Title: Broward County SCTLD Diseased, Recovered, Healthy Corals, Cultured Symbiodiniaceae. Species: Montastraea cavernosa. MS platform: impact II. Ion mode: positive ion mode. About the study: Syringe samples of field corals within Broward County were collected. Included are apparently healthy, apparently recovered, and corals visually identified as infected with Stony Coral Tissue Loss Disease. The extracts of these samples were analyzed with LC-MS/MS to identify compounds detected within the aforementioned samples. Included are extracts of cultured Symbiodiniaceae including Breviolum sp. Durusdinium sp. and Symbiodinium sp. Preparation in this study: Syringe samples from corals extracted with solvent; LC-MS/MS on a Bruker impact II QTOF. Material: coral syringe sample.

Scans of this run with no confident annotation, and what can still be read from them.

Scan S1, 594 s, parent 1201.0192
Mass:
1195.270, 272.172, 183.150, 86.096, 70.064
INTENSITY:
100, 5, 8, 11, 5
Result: Small ions: 86.096 C5H12N+, 70.064 C4H8N+. No formula scored well. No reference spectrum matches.

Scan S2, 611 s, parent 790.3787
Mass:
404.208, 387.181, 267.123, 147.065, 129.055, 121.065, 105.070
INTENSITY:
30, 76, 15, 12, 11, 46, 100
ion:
C22H30NO6+, C22H27O6+, C14H19O5+, C6H11O4+, C6H9O3+, C8H9O+, C8H9+
Result: Ion C44H56NO12+, likely [2M+NH4]+ of C22H26O6; structure open. Another ion of the same compound would help confirm this. Confidence 0.87.

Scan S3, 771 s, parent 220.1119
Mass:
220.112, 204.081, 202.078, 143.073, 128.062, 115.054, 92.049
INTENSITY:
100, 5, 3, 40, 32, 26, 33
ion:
C16H14N+ precursor, C15H10N+ loss of CH4, -, -, -, C9H7+, C6H6N+
Result: [M+H]+ of C16H13N, probably N-phenyl-2H-naphthalen-1-imine, C1=Cc2ccccc2C(=Nc2ccccc2)C1. Class: Naphthalenes. Confidence 0.72.
Ranked candidates for C16H13N [M+H]+: 0.72 N-phenyl-2H-naphthalen-1-imine, C1=Cc2ccccc2C(=Nc2ccccc2)C1; 0.06 N-phenyl-1H-naphthalen-2-imine, C1=Cc2ccccc2CC1=Nc1ccccc1; 0.22 not listed

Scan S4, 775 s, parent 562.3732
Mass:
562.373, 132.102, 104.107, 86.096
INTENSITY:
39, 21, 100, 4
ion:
C32H52NO7+ precursor, C6H14NO2+, C5H14NO+, -
Result: [M+H]+ of C32H51NO7; a weak lead is LDGCC 22:6, CCC=CCC=CCC=CCC=CCC=CCC=CCCC(=O)OCC(O)COC(OCC[N+](C)(C)C)C(=O)[O-] or something close to it. Class: Glycerolipids. Confidence 0.67.
Ranked candidates for C32H51NO7 [M+H]+: 0.67 LDGCC 22:6, CCC=CCC=CCC=CCC=CCC=CCC=CCCC(=O)OCC(O)COC(OCC[N+](C)(C)C)C(=O)[O-]; 0.03 CCC=CCC=CCC=CCC=CCC=CCC=CCCC(=O)OC(CO)COC(OCC[N+](C)(C)C)C(=O)[O-] (in silico); 0.30 not listed

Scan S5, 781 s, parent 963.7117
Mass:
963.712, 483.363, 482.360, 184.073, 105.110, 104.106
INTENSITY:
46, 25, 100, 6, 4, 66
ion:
C48H105N2O12P2+ precursor, -, -, C5H15NO4P+, -, C5H14NO+
Result: Ion formula probably C48H105N2O12P2+. Class: Glycerophospholipids. Confidence 0.89.

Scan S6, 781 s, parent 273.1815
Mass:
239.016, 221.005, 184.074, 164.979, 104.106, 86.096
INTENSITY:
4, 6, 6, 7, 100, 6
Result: Small ions: 104.106 C5H14NO+, 86.096 C5H12N+. No formula scored well. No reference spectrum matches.

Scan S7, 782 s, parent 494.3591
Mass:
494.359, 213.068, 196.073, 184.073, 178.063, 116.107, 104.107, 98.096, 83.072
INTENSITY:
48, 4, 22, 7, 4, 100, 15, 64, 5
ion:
C25H53NO6P+ precursor, -, C6H15NO4P+, C5H15NO4P+, -, C6H14NO+, C5H14NO+, C6H12N+, -
Result: Ion formula probably C25H53NO6P+. Confidence 0.53.

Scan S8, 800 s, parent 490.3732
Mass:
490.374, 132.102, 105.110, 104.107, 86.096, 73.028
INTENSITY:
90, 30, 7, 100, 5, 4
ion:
C26H52NO7+ precursor, C6H14NO2+, -, C5H14NO+, C5H12N+, -
Result: Likely LDGCC 16:0, CCCCCCCCCCCCCCCC(=O)OCC(O)COC(OCC[N+](C)(C)C)C(=O)[O-] or a close isomer (C26H51NO7, [M+H]+). Confidence 0.84.
Ranked candidates for C26H51NO7 [M+H]+: 0.84 LDGCC 16:0, CCCCCCCCCCCCCCCC(=O)OCC(O)COC(OCC[N+](C)(C)C)C(=O)[O-]; 0.16 not listed

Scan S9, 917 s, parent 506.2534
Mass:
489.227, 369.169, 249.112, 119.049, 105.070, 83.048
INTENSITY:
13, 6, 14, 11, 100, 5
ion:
C30H33O6+ loss of NH3, C22H25O5+, C14H17O4+, C8H7O+, C8H9+, C5H7O+
Result: Ion C30H36NO6+, likely [M+NH4]+ of C30H32O6; structure open. Confidence 0.88.
Ranked candidates for C30H32O6 [M+NH4]+: 0.11 Cc1ccc(C2OCC(C3OC(c4ccc(C)cc4)OC4COC(c5ccc(C)cc5)OC43)O2)cc1; 0.89 not listed

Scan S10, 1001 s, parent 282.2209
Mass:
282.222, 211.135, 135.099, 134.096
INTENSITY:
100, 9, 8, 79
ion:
C20H28N+ precursor, -, -, C9H12N+
Result: [M+H]+ of C20H27N; best candidate, uncertain: N-phenyl-4-(2,4,4-trimethylpentan-2-yl)aniline, CC(C)(C)CC(C)(C)c1ccc(Nc2ccccc2)cc1. Class: Benzene and substituted derivatives. Confidence 0.58.
Ranked candidates for C20H27N [M+H]+: 0.58 N-phenyl-4-(2,4,4-trimethylpentan-2-yl)aniline, CC(C)(C)CC(C)(C)c1ccc(Nc2ccccc2)cc1; 0.10 DBDPA, CC(C)(C)c1ccc(Nc2ccc(C(C)(C)C)cc2)cc1; 0.06 4-(2-methylheptan-2-yl)-N-phenylaniline, CCCCCC(C)(C)c1ccc(Nc2ccccc2)cc1; 0.26 not listed

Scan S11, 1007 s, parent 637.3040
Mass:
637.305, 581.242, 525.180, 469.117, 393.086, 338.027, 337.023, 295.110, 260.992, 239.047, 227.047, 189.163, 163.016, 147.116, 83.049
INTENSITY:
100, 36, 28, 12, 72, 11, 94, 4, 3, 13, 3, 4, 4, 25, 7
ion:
C33H51O8P2+ precursor, C29H43O8P2+ loss of C4H8, C25H35O8P2+, C21H27O8P2+, C15H23O8P2+, -, -, -, -, -, -, -, C5H8O4P+, C11H15+, C5H7O+
Result: Ion formula probably C33H51O8P2+. A better scan would help confirm this. Confidence 0.75.

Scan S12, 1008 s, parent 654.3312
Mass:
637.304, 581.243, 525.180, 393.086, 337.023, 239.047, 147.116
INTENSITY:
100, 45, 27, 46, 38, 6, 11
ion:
C33H51O8P2+ loss of NH3, C29H43O8P2+ loss of C4H11N, C25H35O8P2+, C15H23O8P2+, -, -, C11H15+
Result: [M+NH4]+ of C33H50O8P2; best candidate, uncertain: CC(C)(C)c1ccc(OP2(=O)OCC3(CO2)COP(=O)(Oc2ccc(C(C)(C)C)cc2C(C)(C)C)OC3)c(C(C)(C)C)c1. Class: Organic phosphoric acids and derivatives. Confidence 0.66.
Ranked candidates for C33H50O8P2 [M+NH4]+: 0.66 CC(C)(C)c1ccc(OP2(=O)OCC3(CO2)COP(=O)(Oc2ccc(C(C)(C)C)cc2C(C)(C)C)OC3)c(C(C)(C)C)c1; 0.34 not listed

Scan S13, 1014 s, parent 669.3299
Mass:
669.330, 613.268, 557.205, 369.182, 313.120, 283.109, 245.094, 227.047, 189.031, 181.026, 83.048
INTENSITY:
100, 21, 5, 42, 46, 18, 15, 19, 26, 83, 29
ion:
C34H55O9P2+ precursor, C30H47O9P2+ loss of C4H8, C26H39O9P2+, C19H30O5P+, -, -, -, -, -, C5H10O5P+, C5H7O+
Result: Ion C34H55O9P2+, likely [M+H]+ of C34H54O9P2; structure open. Confidence 0.82.
Ranked candidates for C34H54O9P2 [M+H]+: 0.19 COP(=O)(OCC1(CO)COP(=O)(Oc2ccc(C(C)(C)C)cc2C(C)(C)C)OC1)Oc1ccc(C(C)(C)C)cc1C(C)(C)C (in silico); 0.81 not listed

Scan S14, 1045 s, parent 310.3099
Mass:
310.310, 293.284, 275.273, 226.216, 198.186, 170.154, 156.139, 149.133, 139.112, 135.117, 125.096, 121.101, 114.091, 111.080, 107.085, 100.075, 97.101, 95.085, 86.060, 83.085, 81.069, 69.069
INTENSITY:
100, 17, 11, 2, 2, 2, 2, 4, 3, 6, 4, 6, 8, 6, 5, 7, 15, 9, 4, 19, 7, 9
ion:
C20H40NO+ precursor, C20H37O+ loss of NH3, C20H35+ loss of H2O + NH3, C14H28NO+ loss of C6H12, C12H24NO+, C10H20NO+, C9H18NO+, C11H17+, C9H15O+, C10H15+, C8H13O+, C9H13+, C6H12NO+, C7H11O+, C8H11+, C5H10NO+, C7H13+, C7H11+, C4H8NO+, C6H11+, C6H9+, C5H9+
Result: Ion C20H40NO+, likely [M+H]+ of C20H39NO; structure open. Confidence 0.82.

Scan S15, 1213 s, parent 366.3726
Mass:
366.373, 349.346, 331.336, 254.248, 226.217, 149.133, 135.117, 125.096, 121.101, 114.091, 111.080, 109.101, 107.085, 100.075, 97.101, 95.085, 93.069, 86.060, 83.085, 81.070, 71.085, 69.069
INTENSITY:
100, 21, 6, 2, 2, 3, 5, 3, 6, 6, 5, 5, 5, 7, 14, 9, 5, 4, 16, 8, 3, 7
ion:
C24H48NO+ precursor, C24H45O+ loss of NH3, C24H43+ loss of H2O + NH3, C16H32NO+, C14H28NO+, C11H17+, C10H15+, C8H13O+, C9H13+, C6H12NO+, C7H11O+, C8H13+, C8H11+, C5H10NO+, C7H13+, C7H11+, C7H9+, C4H8NO+, C6H11+, C6H9+, C5H11+, C5H9+
Result: Ion C24H48NO+, likely [M+H]+ of C24H47NO; structure open. Class: Fatty Acyls. Confidence 0.92.

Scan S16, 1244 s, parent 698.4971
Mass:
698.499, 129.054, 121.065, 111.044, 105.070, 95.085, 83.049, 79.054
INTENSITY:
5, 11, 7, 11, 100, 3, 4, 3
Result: Small ions: 105.070 C8H9+. Candidate ion formulas, none certain: C42H68NO7+ (100% of fragment height). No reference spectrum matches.

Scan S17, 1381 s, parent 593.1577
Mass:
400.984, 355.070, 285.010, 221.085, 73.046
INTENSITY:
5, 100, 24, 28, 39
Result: Reads as siloxane background ion. A better scan would help confirm this. Confidence 0.93.
